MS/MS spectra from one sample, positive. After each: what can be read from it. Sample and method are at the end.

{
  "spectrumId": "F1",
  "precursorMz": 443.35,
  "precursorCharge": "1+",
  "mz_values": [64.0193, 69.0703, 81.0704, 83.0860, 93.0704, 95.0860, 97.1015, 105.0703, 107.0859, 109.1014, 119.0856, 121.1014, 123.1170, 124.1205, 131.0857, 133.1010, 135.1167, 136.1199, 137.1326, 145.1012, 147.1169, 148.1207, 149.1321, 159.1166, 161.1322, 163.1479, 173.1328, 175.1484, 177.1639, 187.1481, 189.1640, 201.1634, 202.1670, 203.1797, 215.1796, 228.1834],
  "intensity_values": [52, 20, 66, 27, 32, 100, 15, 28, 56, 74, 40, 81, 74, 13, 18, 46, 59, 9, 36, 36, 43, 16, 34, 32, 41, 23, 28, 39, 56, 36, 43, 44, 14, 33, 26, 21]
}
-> Fragments with one fitting formula: 137.1326 C10H17+, 131.0857 C10H11+, 119.0856 C9H11+, 109.1014 C8H13+, 107.0859 C8H11+, 105.0703 C8H9+, 97.1015 C7H13+, 95.0860 C7H11+, 93.0704 C7H9+, 83.0860 C6H11+, 81.0704 C6H9+, 69.0703 C5H9+. RT = 6.3 min

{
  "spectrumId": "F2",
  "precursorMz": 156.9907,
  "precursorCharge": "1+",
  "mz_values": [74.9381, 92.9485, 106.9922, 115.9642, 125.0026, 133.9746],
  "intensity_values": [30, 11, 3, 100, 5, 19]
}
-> Likely inorganic or metal-containing ion. Estimated probability 0.80. RT = 6.3 min

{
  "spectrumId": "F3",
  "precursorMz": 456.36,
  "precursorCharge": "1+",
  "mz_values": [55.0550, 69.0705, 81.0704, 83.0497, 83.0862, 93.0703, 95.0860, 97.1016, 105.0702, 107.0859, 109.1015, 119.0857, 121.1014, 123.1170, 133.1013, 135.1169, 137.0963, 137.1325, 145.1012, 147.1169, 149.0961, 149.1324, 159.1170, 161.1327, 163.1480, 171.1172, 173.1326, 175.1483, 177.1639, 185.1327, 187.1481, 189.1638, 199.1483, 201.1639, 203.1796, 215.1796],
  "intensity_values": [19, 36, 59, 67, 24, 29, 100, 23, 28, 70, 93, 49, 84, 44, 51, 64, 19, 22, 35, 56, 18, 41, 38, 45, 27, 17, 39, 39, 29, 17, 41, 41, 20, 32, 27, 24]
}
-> Fragments with one fitting formula: 171.1172 C13H15+, 149.0961 C10H13O+, 137.1325 C10H17+, 137.0963 C9H13O+, 119.0857 C9H11+, 109.1015 C8H13+, 107.0859 C8H11+, 105.0702 C8H9+, 97.1016 C7H13+, 95.0860 C7H11+, 93.0703 C7H9+, 83.0862 C6H11+, 83.0497 C5H7O+, 81.0704 C6H9+, 69.0705 C5H9+, 55.0550 C4H7+. RT = 6.3 min

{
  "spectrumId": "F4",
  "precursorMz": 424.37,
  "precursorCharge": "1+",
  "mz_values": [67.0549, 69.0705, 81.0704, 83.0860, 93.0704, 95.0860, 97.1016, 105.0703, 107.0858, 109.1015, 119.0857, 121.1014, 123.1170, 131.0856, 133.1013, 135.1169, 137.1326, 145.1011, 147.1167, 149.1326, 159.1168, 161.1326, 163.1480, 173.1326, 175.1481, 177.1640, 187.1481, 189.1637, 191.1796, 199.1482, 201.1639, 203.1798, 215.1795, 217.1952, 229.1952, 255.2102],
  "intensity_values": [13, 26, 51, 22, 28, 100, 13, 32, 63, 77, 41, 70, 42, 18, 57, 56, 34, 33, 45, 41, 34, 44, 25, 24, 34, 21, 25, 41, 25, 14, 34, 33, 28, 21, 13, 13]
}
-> Fragments with one fitting formula: 137.1326 C10H17+, 131.0856 C10H11+, 119.0857 C9H11+, 109.1015 C8H13+, 107.0858 C8H11+, 105.0703 C8H9+, 97.1016 C7H13+, 95.0860 C7H11+, 93.0704 C7H9+, 83.0860 C6H11+, 81.0704 C6H9+, 69.0705 C5H9+, 67.0549 C5H7+. RT = 6.4 min

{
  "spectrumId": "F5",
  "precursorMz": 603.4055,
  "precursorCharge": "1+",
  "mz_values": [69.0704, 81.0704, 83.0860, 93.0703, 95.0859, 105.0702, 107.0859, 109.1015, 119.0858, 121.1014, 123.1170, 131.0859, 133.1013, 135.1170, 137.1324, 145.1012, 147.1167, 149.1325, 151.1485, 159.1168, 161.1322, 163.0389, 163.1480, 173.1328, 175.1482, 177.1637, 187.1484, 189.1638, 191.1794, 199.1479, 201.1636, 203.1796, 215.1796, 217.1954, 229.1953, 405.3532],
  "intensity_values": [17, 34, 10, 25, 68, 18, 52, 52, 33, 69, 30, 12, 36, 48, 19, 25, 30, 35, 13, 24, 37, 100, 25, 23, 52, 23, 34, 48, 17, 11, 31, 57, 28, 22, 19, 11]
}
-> Fragments with one fitting formula: 151.1485 C11H19+, 137.1324 C10H17+, 131.0859 C10H11+, 119.0858 C9H11+, 109.1015 C8H13+, 107.0859 C8H11+, 105.0702 C8H9+, 95.0859 C7H11+, 93.0703 C7H9+, 83.0860 C6H11+, 81.0704 C6H9+, 69.0704 C5H9+. RT = 6.4 min

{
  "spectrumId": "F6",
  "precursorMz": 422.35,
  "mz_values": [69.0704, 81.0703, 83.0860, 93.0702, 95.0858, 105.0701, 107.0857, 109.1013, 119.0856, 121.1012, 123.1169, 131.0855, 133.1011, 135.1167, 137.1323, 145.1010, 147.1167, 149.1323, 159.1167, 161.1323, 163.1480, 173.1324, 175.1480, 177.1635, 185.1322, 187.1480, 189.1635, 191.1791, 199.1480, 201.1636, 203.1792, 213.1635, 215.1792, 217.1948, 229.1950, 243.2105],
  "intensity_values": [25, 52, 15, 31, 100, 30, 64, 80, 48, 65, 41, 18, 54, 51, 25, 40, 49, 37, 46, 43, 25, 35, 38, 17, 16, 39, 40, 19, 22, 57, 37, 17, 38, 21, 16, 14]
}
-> Fragments with one fitting formula: 137.1323 C10H17+, 131.0855 C10H11+, 119.0856 C9H11+, 109.1013 C8H13+, 107.0857 C8H11+, 105.0701 C8H9+, 95.0858 C7H11+, 93.0702 C7H9+, 83.0860 C6H11+, 81.0703 C6H9+, 69.0704 C5H9+. RT = 6.4 min

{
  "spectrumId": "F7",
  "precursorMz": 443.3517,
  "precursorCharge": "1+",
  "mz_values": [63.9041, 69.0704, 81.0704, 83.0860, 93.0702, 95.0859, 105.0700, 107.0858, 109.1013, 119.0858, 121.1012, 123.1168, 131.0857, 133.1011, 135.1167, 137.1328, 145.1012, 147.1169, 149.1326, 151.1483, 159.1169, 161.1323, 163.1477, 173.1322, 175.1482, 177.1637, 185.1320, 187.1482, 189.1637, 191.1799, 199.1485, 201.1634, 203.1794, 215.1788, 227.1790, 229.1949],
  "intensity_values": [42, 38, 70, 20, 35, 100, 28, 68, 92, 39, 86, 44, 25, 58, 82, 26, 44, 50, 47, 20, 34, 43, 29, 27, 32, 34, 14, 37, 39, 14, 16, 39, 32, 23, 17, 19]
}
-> Fragments with one fitting formula: 151.1483 C11H19+, 137.1328 C10H17+, 131.0857 C10H11+, 119.0858 C9H11+, 109.1013 C8H13+, 107.0858 C8H11+, 105.0700 C8H9+, 95.0859 C7H11+, 93.0702 C7H9+, 83.0860 C6H11+, 81.0704 C6H9+, 69.0704 C5H9+. RT = 6.4 min

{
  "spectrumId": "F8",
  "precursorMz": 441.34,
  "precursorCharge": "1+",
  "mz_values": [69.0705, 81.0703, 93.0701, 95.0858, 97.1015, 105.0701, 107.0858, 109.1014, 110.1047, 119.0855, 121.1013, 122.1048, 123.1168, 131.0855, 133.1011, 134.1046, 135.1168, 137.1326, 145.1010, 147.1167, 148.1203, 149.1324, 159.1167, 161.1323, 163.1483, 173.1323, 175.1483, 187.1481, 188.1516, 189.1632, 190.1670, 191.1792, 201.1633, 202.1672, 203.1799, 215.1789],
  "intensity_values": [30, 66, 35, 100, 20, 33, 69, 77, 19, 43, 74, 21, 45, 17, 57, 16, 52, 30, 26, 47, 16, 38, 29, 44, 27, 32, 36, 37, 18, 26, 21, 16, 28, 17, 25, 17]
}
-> Fragments with one fitting formula: 137.1326 C10H17+, 131.0855 C10H11+, 119.0855 C9H11+, 109.1014 C8H13+, 107.0858 C8H11+, 105.0701 C8H9+, 97.1015 C7H13+, 95.0858 C7H11+, 93.0701 C7H9+, 81.0703 C6H9+, 69.0705 C5H9+. RT = 6.4 min

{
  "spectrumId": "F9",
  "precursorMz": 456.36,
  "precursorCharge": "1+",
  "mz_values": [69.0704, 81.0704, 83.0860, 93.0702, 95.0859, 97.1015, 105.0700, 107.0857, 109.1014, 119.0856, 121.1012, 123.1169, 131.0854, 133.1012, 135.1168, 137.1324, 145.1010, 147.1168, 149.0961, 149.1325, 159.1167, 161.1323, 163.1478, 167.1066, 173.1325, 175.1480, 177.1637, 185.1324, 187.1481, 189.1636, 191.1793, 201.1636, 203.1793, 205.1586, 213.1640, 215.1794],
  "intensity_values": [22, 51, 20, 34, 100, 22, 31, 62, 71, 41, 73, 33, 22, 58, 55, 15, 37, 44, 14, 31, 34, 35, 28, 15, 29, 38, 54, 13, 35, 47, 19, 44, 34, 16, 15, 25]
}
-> Fragments with one fitting formula: 149.0961 C10H13O+, 137.1324 C10H17+, 131.0854 C10H11+, 119.0856 C9H11+, 109.1014 C8H13+, 107.0857 C8H11+, 105.0700 C8H9+, 97.1015 C7H13+, 95.0859 C7H11+, 93.0702 C7H9+, 83.0860 C6H11+, 81.0704 C6H9+, 69.0704 C5H9+. RT = 6.4 min

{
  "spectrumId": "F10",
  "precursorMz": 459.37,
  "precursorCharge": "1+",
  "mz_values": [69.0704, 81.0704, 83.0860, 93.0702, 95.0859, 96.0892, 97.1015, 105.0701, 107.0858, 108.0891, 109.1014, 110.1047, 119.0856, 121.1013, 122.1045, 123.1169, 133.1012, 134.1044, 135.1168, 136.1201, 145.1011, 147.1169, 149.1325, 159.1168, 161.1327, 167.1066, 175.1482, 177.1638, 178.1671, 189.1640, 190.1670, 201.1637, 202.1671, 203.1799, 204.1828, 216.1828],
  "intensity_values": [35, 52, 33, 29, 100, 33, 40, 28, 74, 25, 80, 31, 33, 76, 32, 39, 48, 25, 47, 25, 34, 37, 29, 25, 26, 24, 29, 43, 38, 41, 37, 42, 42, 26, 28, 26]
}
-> Fragments with one fitting formula: 119.0856 C9H11+, 109.1014 C8H13+, 107.0858 C8H11+, 105.0701 C8H9+, 97.1015 C7H13+, 95.0859 C7H11+, 93.0702 C7H9+, 83.0860 C6H11+, 81.0704 C6H9+, 69.0704 C5H9+. RT = 6.4 min

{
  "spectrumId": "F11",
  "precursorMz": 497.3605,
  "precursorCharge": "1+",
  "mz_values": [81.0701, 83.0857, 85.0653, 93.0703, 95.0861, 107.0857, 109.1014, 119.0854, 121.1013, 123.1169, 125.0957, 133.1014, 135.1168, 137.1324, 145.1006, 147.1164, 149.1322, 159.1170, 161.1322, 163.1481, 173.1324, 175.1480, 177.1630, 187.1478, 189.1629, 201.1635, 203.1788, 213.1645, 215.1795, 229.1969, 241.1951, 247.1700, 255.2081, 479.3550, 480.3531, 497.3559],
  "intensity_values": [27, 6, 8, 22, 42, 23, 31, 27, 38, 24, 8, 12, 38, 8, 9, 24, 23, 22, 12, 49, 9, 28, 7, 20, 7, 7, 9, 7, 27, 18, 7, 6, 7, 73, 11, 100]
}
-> Fragments with one fitting formula: 137.1324 C10H17+, 119.0854 C9H11+, 109.1014 C8H13+, 107.0857 C8H11+, 95.0861 C7H11+, 93.0703 C7H9+, 85.0653 C5H9O+, 83.0857 C6H11+, 81.0701 C6H9+. RT = 6.5 min

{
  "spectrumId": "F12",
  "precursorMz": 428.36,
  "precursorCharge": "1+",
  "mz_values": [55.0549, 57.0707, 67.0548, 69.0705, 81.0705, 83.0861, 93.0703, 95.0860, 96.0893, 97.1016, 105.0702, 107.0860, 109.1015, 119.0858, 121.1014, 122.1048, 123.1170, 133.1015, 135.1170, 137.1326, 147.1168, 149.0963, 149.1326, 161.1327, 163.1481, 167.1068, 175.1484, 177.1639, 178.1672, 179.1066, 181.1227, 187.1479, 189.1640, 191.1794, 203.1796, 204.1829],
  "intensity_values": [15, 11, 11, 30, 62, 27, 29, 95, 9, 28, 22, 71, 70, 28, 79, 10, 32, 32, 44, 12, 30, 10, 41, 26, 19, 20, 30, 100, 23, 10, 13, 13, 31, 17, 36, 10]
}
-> C29H47O2+; most likely C29H46O2 as [M+H]+. No structure assigned. The selected precursor is its M+1 isotope peak. Estimated probability 0.76. RT = 6.5 min

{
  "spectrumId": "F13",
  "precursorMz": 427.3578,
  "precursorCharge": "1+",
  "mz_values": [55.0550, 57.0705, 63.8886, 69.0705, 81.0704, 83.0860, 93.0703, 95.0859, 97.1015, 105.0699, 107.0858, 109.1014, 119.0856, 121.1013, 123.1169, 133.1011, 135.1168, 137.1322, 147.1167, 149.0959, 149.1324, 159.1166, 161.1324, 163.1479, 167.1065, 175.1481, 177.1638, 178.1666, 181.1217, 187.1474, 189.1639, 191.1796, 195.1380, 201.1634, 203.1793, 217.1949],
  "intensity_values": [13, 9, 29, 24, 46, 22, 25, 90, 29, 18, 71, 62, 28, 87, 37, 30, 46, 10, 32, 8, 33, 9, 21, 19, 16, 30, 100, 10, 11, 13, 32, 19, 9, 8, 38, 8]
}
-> Fragments with one fitting formula: 137.1322 C10H17+, 119.0856 C9H11+, 109.1014 C8H13+, 107.0858 C8H11+, 105.0699 C8H9+, 97.1015 C7H13+, 95.0859 C7H11+, 93.0703 C7H9+, 83.0860 C6H11+, 81.0704 C6H9+, 69.0705 C5H9+, 57.0705 C4H9+, 55.0550 C4H7+. RT = 6.5 min

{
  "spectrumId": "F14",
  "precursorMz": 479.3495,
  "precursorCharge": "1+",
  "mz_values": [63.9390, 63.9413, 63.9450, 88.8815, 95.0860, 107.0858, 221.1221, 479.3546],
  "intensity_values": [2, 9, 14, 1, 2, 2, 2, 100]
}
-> Fragments with one fitting formula: 107.0858 C8H11+, 95.0860 C7H11+. RT = 6.5 min

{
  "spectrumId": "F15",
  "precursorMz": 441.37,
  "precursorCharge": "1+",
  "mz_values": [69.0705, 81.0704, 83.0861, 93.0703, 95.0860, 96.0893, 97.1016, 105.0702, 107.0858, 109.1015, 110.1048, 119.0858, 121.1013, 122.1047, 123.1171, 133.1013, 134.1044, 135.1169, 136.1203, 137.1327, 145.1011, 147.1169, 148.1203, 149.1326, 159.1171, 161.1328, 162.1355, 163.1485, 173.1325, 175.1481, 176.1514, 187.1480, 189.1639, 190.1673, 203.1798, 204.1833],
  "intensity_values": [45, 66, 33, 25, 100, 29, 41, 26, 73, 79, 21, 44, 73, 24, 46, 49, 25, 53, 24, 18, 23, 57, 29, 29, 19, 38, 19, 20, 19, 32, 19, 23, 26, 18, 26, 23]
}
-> Fragments with one fitting formula: 137.1327 C10H17+, 119.0858 C9H11+, 109.1015 C8H13+, 107.0858 C8H11+, 105.0702 C8H9+, 97.1016 C7H13+, 95.0860 C7H11+, 93.0703 C7H9+, 83.0861 C6H11+, 81.0704 C6H9+, 69.0705 C5H9+. RT = 6.5 min

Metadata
Source: Euphorbiaceae
MS platform: Q-Exactive Plus
Preparation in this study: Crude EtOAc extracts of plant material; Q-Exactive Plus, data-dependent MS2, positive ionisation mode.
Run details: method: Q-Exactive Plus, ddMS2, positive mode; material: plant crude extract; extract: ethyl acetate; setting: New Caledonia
Data set: New Caledonian Euphorbiaceae part1
